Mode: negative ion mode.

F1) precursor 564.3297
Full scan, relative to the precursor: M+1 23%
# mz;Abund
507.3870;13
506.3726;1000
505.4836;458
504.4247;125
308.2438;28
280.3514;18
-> Ion formula probably C27H51NO9P-. This ion alone may not settle the call. Some main peaks are unassigned, so the spectrum may be mixed. Eluted at 4956 s. Collision energy 35.

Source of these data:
Listed for the study as a whole: Petroselinum crispum, blank sample
Instrument: LTQ-FT (Thermo Fisher Scientific)
This injection: tissue: root; organism: Petroselinum crispum; cultivar: Paramount; treatment: cultivation shelf grown, 34S labeled
Dataset: LC-MS analysis of parsley
